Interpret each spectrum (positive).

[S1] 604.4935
**short [up to 10%]** 67.0549 [C5H7+] 93.0704 [C7H9+] 95.0860 [C7H11+] 107.0856 [C8H11+] 109.1013 [C8H13+] 121.1014 127.0754 [C7H11O2+] 133.1009 135.1169 149.0961 191.1795 [C14H23+] 249.1850 [C16H25O2+] 273.1843 [C18H25O2+] 309.2058 [C18H29O4+]
**medium [10 to 30%]** 57.0706 [C4H9+] 81.0704 [C6H9+] 291.1950 [C18H27O3+]
**tall [over 30%]** 74.0970 [C4H12N+]
ID: Tentative composition C37H66NO5+. Retention time: 635 s.

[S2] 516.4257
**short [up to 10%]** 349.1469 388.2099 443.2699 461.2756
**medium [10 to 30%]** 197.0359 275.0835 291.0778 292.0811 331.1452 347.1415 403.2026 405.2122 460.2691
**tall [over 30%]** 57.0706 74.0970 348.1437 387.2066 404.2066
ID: No confident formula. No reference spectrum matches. Retention time: 635 s.

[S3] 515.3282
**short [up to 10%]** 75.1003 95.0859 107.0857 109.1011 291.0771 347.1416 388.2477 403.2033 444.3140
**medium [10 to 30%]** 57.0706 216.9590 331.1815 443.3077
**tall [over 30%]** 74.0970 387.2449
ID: Tentative composition C31H48O4P+. This scan alone may not settle the call. Much of the strong signal is not assigned to this ion. Retention time: 636 s.

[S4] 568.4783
**short [up to 10%]** 71.0862 [C5H11+] 75.1002 81.0704 [C6H9+] 85.1016 [C6H13+] 87.0442 95.0858 [C7H11+] 102.0916 [C5H12NO+] 107.0855 109.1013 123.1169 [C9H15+] 177.1123 191.1790 311.2942 [C20H39O2+] 368.3536
**medium [10 to 30%]** 57.0706 [C4H9+]
**tall [over 30%]** 74.0970 [C4H12N+] 89.0602 133.0860
ID: Tentative composition C30H66NO8+. This ion alone may not settle the call. Retention time: 637 s.

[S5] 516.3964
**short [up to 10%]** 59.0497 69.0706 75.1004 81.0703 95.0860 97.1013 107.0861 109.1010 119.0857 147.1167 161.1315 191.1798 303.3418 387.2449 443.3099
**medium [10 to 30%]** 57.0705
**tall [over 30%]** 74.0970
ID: Low-mass fragments fit 109.1010 C8H13+, 107.0861 C8H11+, 95.0860 C7H11+, 81.0703 C6H9+. No confident formula. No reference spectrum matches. Retention time: 637 s.

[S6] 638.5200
**short [up to 10%]** 75.1003 95.0861 135.1168 269.1898 [C19H25O+] 317.2113 [C20H29O3+]
**medium [10 to 30%]** 57.0706 [C4H9+] 191.1794 [C14H23+]
**tall [over 30%]** 74.0970
ID: Composition C34H72NO9+; not identified further. Likely class: Organooxygen compounds. This scan alone may not settle the call. Retention time: 638 s.

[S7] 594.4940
**short [up to 10%]** 69.0703 [C5H9+] 75.1002 81.0705 [C6H9+] 83.0861 95.0858 [C7H11+] 97.1017 109.1012 133.0862 191.1797 [C14H23+] 217.8148
**medium [10 to 30%]** 57.0705 [C4H9+] 89.0602
**tall [over 30%]** 74.0970 [C4H12N+]
ID: Tentative composition C32H68NO8+. This ion alone may not settle the call. Retention time: 639 s.

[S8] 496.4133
**short [up to 10%]** 71.0858 75.1001 95.0855 [C7H11+] 97.1015 121.1010 149.0964 175.1113 [C12H15O+] 177.1115 283.1744
**medium [10 to 30%]** 57.0704 [C4H9+] 133.0860 271.2047
**tall [over 30%]** 74.0970 [C4H12N+] 89.0601
ID: Tentative composition C31H55NNaO2+. This ion alone may not settle the call. Retention time: 639 s.

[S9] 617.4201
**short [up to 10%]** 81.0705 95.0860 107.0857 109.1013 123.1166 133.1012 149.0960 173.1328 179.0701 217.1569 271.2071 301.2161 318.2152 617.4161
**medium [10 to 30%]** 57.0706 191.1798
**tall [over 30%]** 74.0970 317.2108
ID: Tentative composition C40H57O5+. This ion alone may not settle the call. Much of the strong signal is not assigned to this ion. Retention time: 642 s.

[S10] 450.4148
**short [up to 10%]** 71.0859 75.1002 81.0702 93.0699 95.0856 [C7H11+] 109.1012 [C8H13+] 135.1169 239.1490 377.2857 379.3009
**medium [10 to 30%]** 57.0705 [C4H9+] 133.0861 217.9078
**tall [over 30%]** 74.0970 89.0602
ID: Tentative composition C25H56NO5+. Retention time: 644 s.

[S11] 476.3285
**short [up to 10%]** 59.0498 69.0704 [C5H9+] 95.0857 [C7H11+] 109.1012 [C8H13+] 191.1788 [C14H23+] 292.1161 303.3365 403.3016 404.2438
**medium [10 to 30%]** 71.0859 [C5H11+] 348.1792 403.2401 [C24H36O3P+ loss of C4H11N]
**tall [over 30%]** 57.0705 [C4H9+] 74.0971 216.8460 235.0518 [C12H12O3P+] 291.1138 [C16H20O3P+] 347.1772 [C20H28O3P+]
ID: Tentative composition C28H47NO3P+. This ion alone may not settle the call. Retention time: 645 s.

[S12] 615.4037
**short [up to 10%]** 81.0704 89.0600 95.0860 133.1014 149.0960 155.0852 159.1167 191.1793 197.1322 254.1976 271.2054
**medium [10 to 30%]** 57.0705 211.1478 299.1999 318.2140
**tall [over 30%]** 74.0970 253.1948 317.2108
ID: Low-mass fragments fit 95.0860 C7H11+, 89.0600 C4H9O2+, 74.0970 C4H12N+. No confident formula. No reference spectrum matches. Retention time: 645 s.

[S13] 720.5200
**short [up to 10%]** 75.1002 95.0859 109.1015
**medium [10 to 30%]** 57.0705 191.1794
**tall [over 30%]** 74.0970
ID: Low-mass fragments fit 74.0970 C4H12N+. Formula candidates: C45H70NO6+, score 0.44. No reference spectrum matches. Retention time: 647 s.

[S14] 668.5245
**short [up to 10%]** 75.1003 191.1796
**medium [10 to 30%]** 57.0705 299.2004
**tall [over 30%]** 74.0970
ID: Formula candidates: C42H70NO5+, score 0.82. Assuming C42H70NO5+: main product ions: 299.2004 C20H27O2+, 191.1796 C14H23+, 57.0705 C4H9+. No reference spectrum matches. Retention time: 648 s.

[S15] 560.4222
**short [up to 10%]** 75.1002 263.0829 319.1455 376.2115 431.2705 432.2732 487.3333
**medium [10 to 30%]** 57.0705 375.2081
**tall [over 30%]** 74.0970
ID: Low-mass fragments fit 74.0970 C4H12N+. Formula candidates: C34H59NO3P+, score 0.20. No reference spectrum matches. Retention time: 650 s.

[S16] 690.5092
**short [up to 10%]** 75.1003 95.0861 109.1015 [C8H13+] 133.1010 191.1793 [C14H23+] 253.1950 [C19H25+] 299.2003 301.2156 [C20H29O2+] 304.2355
**medium [10 to 30%]** 57.0706 [C4H9+] 303.2324 [C20H31O2+]
**tall [over 30%]** 74.0970
ID: Tentative composition C44H68NO5+. Retention time: 652 s.

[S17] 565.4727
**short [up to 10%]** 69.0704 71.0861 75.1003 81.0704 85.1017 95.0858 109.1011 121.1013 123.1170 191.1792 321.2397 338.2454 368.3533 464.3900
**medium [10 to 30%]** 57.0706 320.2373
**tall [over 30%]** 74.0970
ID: Formula candidates: C37H61N2O2+, score 0.62. The first would be C37H60N2O2 as [M+H]+. Assuming C37H61N2O2+: assigned ions: 368.3533 C23H46NO2+, 320.2373 C23H30N+, 191.1792 C14H23+, 95.0858 C7H11+, 85.1017 C6H13+, 81.0704 C6H9+, 74.0970 C4H12N+, 71.0861 C5H11+, 57.0706 C4H9+. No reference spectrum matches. Retention time: 653 s.

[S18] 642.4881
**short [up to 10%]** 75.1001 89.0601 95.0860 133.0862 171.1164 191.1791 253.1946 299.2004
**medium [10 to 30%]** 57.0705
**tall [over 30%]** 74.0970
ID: Low-mass fragments fit 89.0601 C4H9O2+, 74.0970 C4H12N+. No confident formula. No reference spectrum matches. Retention time: 654 s.

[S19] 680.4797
**short [up to 10%]** 75.1004 191.1792 [C14H23+] 383.1405 [C22H24O4P+] 440.2067 497.2702 608.3933
**medium [10 to 30%]** 57.0705 [C4H9+] 439.2027 [C26H32O4P+] 496.2686 551.3281 [C34H48O4P+] 552.3318 607.3906 [C38H56O4P+ loss of C4H11N]
**tall [over 30%]** 74.0970 495.2654 [C30H40O4P+]
ID: Tentative composition C42H67NO4P+. Retention time: 657 s.

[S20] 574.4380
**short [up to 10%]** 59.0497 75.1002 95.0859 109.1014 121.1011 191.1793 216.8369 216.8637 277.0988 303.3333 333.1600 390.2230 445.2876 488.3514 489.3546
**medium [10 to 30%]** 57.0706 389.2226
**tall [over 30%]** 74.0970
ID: Low-mass fragments fit 95.0859 C7H11+, 74.0970 C4H12N+. Formula candidates: C35H61NO3P+, score 0.12. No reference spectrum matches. Retention time: 657 s.

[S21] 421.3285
**short [up to 10%]** 62.0606 71.0862 [C5H11+] 75.1003 81.0702 [C6H9+] 83.0864 [C6H11+] 90.9774 95.0858 [C7H11+] 121.1010 151.0954 340.3198
**medium [10 to 30%]** 57.0704 [C4H9+] 69.0704 [C5H9+] 239.1493 283.2621
**tall [over 30%]** 74.0970 89.0602 133.0857 421.3291 [C24H46NaO4+ precursor]
ID: Tentative composition C24H46NaO4+. This ion alone may not settle the call. Retention time: 658 s.

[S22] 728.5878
**short [up to 10%]** 71.0861 [C5H11+] 75.1000 85.1018 [C6H13+] 95.0861 [C7H11+] 107.0856 109.1013 [C8H13+] 121.1010 133.0859 217.9614
**medium [10 to 30%]** 57.0705 [C4H9+] 89.0602 191.1793 [C14H23+]
**tall [over 30%]** 74.0970
ID: Composition C38H82NO11+; not identified further. This scan alone may not settle the call. Retention time: 659 s.

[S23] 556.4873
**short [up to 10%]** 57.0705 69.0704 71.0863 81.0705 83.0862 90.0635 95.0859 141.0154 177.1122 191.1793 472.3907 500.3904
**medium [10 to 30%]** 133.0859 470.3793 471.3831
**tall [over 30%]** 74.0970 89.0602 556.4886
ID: Low-mass fragments fit 95.0859 C7H11+, 89.0602 C4H9O2+, 69.0704 C5H9+. Commonly read as 89.0602 (polyethylene glycol unit), though other structures fit. No confident formula. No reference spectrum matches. Retention time: 659 s.

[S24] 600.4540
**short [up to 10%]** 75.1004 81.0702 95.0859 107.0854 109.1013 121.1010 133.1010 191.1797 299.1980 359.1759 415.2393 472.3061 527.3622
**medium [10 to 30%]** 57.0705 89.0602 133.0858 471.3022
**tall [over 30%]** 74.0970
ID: Low-mass fragments fit 95.0859 C7H11+, 89.0602 C4H9O2+. Commonly read as 89.0602 (polyethylene glycol unit), though other structures fit. No confident formula. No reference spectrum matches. Retention time: 660 s.

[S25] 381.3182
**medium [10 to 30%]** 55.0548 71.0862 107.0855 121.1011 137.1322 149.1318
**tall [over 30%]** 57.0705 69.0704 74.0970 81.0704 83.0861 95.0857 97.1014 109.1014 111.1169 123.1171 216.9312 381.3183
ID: Low-mass fragments fit 137.1322 C10H17+, 123.1171 C9H15+, 111.1169 C8H15+, 109.1014 C8H13+, 107.0855 C8H11+, 97.1014 C7H13+, 95.0857 C7H11+, 83.0861 C6H11+, 81.0704 C6H9+, 74.0970 C4H12N+. No confident formula. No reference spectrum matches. Retention time: 660 s.

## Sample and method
Source given for the study: environmental samples
MS platform: Q Exactive HF
Preparation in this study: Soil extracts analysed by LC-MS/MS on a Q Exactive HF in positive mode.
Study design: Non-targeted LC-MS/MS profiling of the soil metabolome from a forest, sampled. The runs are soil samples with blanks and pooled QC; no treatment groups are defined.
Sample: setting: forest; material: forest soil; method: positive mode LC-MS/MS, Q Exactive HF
Data set: Tuebingen Forest Soil Meta-Metabolome
Repository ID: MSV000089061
